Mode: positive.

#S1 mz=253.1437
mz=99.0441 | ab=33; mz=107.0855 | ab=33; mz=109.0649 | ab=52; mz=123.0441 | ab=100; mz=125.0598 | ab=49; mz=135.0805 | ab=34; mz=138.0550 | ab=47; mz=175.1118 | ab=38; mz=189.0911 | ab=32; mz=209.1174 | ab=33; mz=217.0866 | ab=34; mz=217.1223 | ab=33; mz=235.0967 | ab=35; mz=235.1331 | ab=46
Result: Ion formula C14H21O4+; adduct and structure open. A better scan would help confirm this. Confidence 0.98. Observed at 2.1 min.
Assigned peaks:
  99.0441 C5H7O2+
  107.0855 C8H11+
  109.0649 C7H9O+
  123.0441 C7H7O2+
  125.0598 C7H9O2+
  175.1118 C12H15O+
  189.0911 C12H13O2+
  209.1174 C12H17O3+
  217.1223 C14H17O2+
  235.1331 C14H19O3+

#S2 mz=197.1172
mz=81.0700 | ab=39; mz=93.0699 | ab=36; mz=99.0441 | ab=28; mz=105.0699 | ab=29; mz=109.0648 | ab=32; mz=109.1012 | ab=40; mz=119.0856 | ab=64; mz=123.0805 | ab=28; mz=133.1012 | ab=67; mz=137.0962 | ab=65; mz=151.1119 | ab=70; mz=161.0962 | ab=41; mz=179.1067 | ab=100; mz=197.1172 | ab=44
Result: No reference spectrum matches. Formula: undetermined. Losses from the precursor: H2O to 179.1067, 2 H2O to 161.0962, CH2O2 to 151.1119, C2H4O2 to 137.0962. Small ions: 119.0856 C9H11+, 109.1012 C8H13+, 105.0699 C8H9+, 93.0699 C7H9+, 81.0700 C6H9+. Observed at 2.1 min.

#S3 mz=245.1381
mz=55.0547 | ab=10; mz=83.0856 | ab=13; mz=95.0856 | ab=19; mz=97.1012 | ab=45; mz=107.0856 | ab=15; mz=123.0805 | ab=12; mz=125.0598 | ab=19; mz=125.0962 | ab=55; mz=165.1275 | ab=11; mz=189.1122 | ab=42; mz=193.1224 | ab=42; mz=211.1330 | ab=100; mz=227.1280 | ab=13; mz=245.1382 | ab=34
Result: Ion formula C12H21O5+; adduct and structure open. Confidence 1.00. Observed at 2.1 min.
Assigned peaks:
  55.0547 C4H7+
  83.0856 C6H11+
  95.0856 C7H11+
  97.1012 C7H13+
  107.0856 C8H11+
  125.0598 C7H9O2+
  165.1275 C11H17O+
  189.1122 C9H17O4+
  227.1280 C12H19O4+
  245.1382 precursor

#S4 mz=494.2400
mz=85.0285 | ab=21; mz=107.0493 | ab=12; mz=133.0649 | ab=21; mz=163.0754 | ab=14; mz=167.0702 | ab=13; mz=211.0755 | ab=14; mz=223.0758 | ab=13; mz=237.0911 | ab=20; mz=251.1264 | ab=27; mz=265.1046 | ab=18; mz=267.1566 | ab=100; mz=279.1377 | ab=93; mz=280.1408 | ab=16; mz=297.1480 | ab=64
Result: C25H36NO9+; most likely C25H32O9 as [M+NH4]+. No structure assigned. Confidence 0.95. Observed at 2.1 min.
Assigned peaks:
  85.0285 C4H5O2+
  107.0493 C7H7O+
  133.0649 C9H9O+
  163.0754 C10H11O2+
  167.0702 C9H11O3+
  211.0755 C14H11O2+
  223.0758 C15H11O2+
  237.0911 C16H13O2+
  251.1264 C14H19O4+
  265.1046 C14H17O5+
  297.1480 C19H21O3+

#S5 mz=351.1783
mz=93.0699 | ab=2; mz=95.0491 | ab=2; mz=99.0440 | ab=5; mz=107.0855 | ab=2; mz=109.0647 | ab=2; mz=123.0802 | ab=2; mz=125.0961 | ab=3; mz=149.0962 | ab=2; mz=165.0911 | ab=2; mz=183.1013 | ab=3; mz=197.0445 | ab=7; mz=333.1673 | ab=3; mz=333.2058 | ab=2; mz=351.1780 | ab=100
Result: C17H28NaO6+; most likely C17H28O6 as [M+Na]+. No structure assigned. A better scan would help confirm this. Confidence 0.71. Observed at 2.2 min.
Assigned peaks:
  93.0699 C7H9+
  95.0491 C6H7O+
  99.0440 C5H7O2+
  107.0855 C8H11+
  109.0647 C7H9O+
  165.0911 C10H13O2+
  183.1013 C10H15O3+
  197.0445 C9H9O5+
  333.1673 C17H26NaO5+
  351.1780 precursor

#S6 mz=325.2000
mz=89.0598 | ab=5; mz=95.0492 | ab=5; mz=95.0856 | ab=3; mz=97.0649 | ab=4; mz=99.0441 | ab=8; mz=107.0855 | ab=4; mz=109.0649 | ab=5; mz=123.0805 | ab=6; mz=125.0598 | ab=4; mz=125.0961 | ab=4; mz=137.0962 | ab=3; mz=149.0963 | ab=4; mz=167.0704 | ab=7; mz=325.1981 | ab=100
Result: C18H29O5+; most likely C18H28O5 as [M+H]+. No structure assigned. A better scan would help confirm this. Confidence 0.79. Observed at 2.1 min.
Assigned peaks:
  95.0492 C6H7O+
  95.0856 C7H11+
  97.0649 C6H9O+
  99.0441 C5H7O2+
  107.0855 C8H11+
  109.0649 C7H9O+
  125.0598 C7H9O2+
  137.0962 C9H13O+
  167.0704 C9H11O3+
  325.1981 precursor

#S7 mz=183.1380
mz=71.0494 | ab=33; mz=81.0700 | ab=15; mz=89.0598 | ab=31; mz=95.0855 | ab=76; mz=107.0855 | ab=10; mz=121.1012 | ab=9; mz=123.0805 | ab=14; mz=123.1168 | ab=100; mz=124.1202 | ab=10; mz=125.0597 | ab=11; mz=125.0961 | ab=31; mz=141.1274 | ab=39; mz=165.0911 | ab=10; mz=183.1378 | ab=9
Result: C11H19O2+; most likely C11H18O2 as [M+H]+. No structure assigned. Confidence 0.81. Observed at 2.2 min.
Candidates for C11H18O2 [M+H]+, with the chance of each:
  6-(3-hexenyl)tetrahydro-2H-pyran-2-one, CCC=CCCC1CCCC(=O)O1 0.11
  something else 0.89
Assigned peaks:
  71.0494 C4H7O+
  81.0700 C6H9+
  95.0855 C7H11+
  107.0855 C8H11+
  123.1168 C9H15+
  125.0597 C7H9O2+
  141.1274 C9H17O+
  183.1378 precursor

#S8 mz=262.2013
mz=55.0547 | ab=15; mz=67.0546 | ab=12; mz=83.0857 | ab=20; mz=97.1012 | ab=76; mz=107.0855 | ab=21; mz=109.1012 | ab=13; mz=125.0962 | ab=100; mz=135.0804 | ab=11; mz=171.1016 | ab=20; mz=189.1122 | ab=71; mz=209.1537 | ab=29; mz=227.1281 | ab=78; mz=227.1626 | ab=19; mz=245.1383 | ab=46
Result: Ion formula probably C13H28NO4+. Confidence 0.55. Observed at 2.1 min.
Assigned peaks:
  55.0547 C4H7+
  67.0546 C5H7+
  83.0857 C6H11+
  97.1012 C7H13+
  107.0855 C8H11+
  109.1012 C8H13+
  189.1122 C9H17O4+
  209.1537 C13H21O2+
  227.1626 C13H23O3+

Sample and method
Organism: Homo sapiens
MS platform: Q Exactive
This injection: extract: ethanol-water (9:1); material: oral cavity swab; time: day 3; method: C18 reverse phase, positive ESI, Q Exactive
